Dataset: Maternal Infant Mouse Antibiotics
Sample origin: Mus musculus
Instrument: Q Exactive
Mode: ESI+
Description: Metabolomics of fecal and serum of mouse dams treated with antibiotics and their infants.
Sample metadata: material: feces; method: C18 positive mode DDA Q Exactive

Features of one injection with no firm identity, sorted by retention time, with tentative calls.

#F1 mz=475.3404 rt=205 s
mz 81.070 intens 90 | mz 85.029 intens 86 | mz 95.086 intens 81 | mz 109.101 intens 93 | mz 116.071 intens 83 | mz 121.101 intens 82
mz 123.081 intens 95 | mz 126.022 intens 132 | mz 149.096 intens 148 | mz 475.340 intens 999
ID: Fragments with one fitting formula: 149.096 C10H13O+, 123.081 C8H11O+, 121.101 C9H13+, 116.071 C5H10NO2+, 109.101 C8H13+, 95.086 C7H11+, 85.029 C4H5O2+, 81.070 C6H9+.

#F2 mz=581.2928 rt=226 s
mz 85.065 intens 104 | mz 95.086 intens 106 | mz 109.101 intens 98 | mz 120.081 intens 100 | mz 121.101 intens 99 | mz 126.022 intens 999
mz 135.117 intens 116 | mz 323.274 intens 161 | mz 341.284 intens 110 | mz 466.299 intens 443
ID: Likely taurolithocholate sulfate, CC(CCC(=O)NCCS(=O)(=O)O)C1CCC2C3CCC4CC(OS(=O)(=O)O)CCC4(C)C3CCC12C (C26H45NO8S2, [M+NH4]+). Confidence 0.73.
Possible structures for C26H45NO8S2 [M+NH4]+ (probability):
- 0.73 taurolithocholate sulfate, CC(CCC(=O)NCCS(=O)(=O)O)C1CCC2C3CCC4CC(OS(=O)(=O)O)CCC4(C)C3CCC12C
- 0.27 none of these
Fragment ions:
- 85.065: C5H9O+
- 95.086: C7H11+
- 109.101: C8H13+
- 120.081: C8H10N+
- 121.101: C9H13+
- 126.022: C2H8NO3S+
- 135.117: C10H15+
- 323.274: C24H35+
- 341.284: C24H37O+

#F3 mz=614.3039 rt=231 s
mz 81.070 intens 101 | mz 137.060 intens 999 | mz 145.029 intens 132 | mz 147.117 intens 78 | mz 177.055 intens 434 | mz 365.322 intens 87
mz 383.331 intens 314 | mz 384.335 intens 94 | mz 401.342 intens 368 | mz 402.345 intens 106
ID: Fragments with one fitting formula: 147.117 C11H15+, 137.060 C8H9O2+, 81.070 C6H9+.

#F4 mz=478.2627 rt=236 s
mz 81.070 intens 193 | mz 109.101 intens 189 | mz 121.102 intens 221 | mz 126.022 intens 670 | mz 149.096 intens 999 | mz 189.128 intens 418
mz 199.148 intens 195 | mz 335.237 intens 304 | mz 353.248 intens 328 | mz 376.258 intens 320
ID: Ion formula probably C26H40NO5S+. Confidence 0.76.
Fragment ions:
- 81.070: C6H9+
- 109.101: C8H13+
- 121.102: C9H13+
- 126.022: C2H8NO3S+
- 149.096: C10H13O+
- 189.128: C13H17O+
- 199.148: C15H19+
- 335.237: C24H31O+
- 353.248: C24H33O2+

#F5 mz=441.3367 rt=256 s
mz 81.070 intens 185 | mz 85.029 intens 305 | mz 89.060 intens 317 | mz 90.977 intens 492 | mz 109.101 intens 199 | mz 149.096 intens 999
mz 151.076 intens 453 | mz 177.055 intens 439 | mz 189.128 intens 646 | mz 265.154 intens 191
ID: Ion formula probably C29H45O3+. Confidence 0.84.
Possible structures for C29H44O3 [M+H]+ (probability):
- 0.46 Vatiquinone, CC(C)=CCCC(C)=CCCC(C)=CCCC(C)(O)CCC1=C(C)C(=O)C(C)=C(C)C1=O
- 0.54 none of these
Fragment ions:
- 81.070: C6H9+
- 85.029: C4H5O2+
- 109.101: C8H13+
- 149.096: C10H13O+
- 151.076: C9H11O2+
- 177.055: C10H9O3+
- 189.128: C13H17O+

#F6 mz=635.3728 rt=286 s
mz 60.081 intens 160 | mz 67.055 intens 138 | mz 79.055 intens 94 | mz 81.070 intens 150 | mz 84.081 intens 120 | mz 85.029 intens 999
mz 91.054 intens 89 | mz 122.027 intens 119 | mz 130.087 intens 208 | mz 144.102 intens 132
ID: Fragments with one fitting formula: 144.102 C7H14NO2+, 130.087 C6H12NO2+, 91.054 C7H7+, 85.029 C4H5O2+, 84.081 C5H10N+, 81.070 C6H9+, 79.055 C6H7+, 67.055 C5H7+, 60.081 C3H10N+. Commonly read as 85.029 (the acylcarnitine marker), though other structures fit.

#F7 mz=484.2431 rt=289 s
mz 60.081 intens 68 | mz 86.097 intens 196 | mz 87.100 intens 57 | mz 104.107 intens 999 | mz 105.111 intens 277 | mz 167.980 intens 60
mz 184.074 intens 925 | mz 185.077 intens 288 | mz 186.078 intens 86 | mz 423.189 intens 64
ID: Fragments with one fitting formula: 104.107 C5H14NO+, 86.097 C5H12N+, 60.081 C3H10N+. Commonly read as 104.107 (choline), though other structures fit.

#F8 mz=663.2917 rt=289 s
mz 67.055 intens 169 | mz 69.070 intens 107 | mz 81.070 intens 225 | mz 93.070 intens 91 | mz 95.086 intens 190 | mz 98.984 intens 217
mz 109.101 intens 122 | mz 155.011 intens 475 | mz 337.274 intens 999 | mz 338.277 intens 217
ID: Fragments with one fitting formula: 109.101 C8H13+, 95.086 C7H11+, 93.070 C7H9+, 81.070 C6H9+, 69.070 C5H9+, 67.055 C5H7+.
